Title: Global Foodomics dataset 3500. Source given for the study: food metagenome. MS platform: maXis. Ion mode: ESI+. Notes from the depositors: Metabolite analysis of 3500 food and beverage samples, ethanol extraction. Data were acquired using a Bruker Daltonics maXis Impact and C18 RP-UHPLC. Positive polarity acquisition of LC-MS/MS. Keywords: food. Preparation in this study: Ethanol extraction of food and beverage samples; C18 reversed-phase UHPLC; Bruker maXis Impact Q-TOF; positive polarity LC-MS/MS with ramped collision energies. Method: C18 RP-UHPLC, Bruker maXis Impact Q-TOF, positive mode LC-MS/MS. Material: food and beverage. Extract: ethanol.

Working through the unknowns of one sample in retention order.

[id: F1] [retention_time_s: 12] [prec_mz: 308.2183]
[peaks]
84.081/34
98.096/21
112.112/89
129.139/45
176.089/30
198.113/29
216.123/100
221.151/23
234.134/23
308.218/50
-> Ion C13H30N3O5+, likely [M+H]+ of C13H29N3O5; structure open.
Peak assignments: 308.218 = C13H30N3O5+ precursor; 234.134 = C10H20NO5+; 221.151 = C9H21N2O4+; 216.123 = C10H18NO4+; 198.113 = C10H16NO3+; 129.139 = C7H17N2+; 112.112 = C7H14N+; 98.096 = C6H12N+; 84.081 = C5H10N+
Ranked candidates for C13H29N3O5 [M+H]+: NCCCNCCCCNCC(=O)C(O)C(O)C(O)CO (in silico): 17%; other: 83%

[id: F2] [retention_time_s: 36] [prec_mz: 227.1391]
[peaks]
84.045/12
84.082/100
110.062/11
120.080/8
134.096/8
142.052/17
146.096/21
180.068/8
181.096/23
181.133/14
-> Ion C11H19N2O3+, likely [M+H]+ of C11H18N2O3; structure open. Likely class: Carboxylic acids and derivatives.
Peak assignments: 181.133 = C10H17N2O+; 181.096 = C9H13N2O2+; 146.096 = C10H12N+; 134.096 = C9H12N+; 120.080 = C8H10N+; 84.082 = C5H10N+; 84.045 = C4H6NO+

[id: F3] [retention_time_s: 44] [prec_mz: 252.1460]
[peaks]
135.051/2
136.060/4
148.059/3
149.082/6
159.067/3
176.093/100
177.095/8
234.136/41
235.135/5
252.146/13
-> Ion C11H18N5O2+, likely [M+H]+ of C11H17N5O2; structure open. Likely class: Imidazopyrimidines.
Peak assignments: 252.146 = C11H18N5O2+ precursor; 234.136 = C11H16N5O+; 176.093 = C8H10N5+; 149.082 = C7H9N4+
Ranked candidates for C11H17N5O2 [M+H]+: 1-[[9-[(2R)-2-hydroxypropyl]purin-6-yl]amino]propan-2-ol, CC(O)CNc1ncnc2c1ncn2CC(C)O: 44%; other: 56%

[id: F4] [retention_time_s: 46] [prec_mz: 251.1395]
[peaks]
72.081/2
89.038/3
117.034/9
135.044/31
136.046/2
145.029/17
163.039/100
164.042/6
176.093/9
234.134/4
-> Likely Caffeoyl putrescin, NCCCCNC(=O)C=Cc1ccc(O)c(O)c1 (C13H18N2O3, [M+H]+). Likely class: Cinnamic acids and derivatives.
Peak assignments: 163.039 = C9H7O3+ caffeoyl acylium; 135.044 = C8H7O2+; 117.034 = C8H5O+
Ranked candidates for C13H18N2O3 [M+H]+: Caffeoyl putrescin, NCCCCNC(=O)C=Cc1ccc(O)c(O)c1: 88%; other: 12%

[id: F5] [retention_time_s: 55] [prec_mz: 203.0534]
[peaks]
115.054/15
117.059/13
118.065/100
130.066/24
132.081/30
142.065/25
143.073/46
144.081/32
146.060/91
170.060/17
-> Ion formula probably C8H11O6+. This scan alone may not settle the call. Much of the strong signal is not assigned to this ion.

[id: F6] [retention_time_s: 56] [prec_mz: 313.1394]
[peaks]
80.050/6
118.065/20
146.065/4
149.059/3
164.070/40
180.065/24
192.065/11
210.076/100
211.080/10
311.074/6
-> Ion formula probably C14H21N2O6+.
Peak assignments: 210.076 = C10H12NO4+; 192.065 = C10H10NO3+; 180.065 = C9H10NO3+; 164.070 = C9H10NO2+; 118.065 = C8H8N+; 80.050 = C5H6N+

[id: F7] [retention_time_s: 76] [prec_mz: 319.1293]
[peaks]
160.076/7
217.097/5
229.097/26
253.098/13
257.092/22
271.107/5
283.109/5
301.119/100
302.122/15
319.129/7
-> Ion C16H19N2O5+, likely [M+H]+ of C16H18N2O5; structure open.
Peak assignments: 319.129 = C16H19N2O5+ precursor; 301.119 = C16H17N2O4+; 283.109 = C16H15N2O3+; 271.107 = C15H15N2O3+; 257.092 = C14H13N2O3+; 253.098 = C15H13N2O2+; 229.097 = C13H13N2O2+; 217.097 = C12H13N2O2+; 160.076 = C10H10NO+

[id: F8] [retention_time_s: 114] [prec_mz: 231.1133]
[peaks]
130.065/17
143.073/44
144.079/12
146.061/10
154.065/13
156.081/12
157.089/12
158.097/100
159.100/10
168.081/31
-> Likely Tetrahydroharman-3-carboxylic acid, CC1NC(C(=O)O)Cc2c1[nH]c1ccccc21 (C13H14N2O2, [M+H]+). Likely class: Harmala alkaloids.
Peak assignments: 168.081 = C12H10N+; 158.097 = C11H12N+; 156.081 = C11H10N+; 154.065 = C11H8N+; 146.061 = C9H8NO+; 130.065 = C9H8N+ indolylmethyl (quinolinium)
Ranked candidates for C13H14N2O2 [M+H]+: Tetrahydroharman-3-carboxylic acid, CC1NC(C(=O)O)Cc2c1[nH]c1ccccc21: 86%; other: 14%
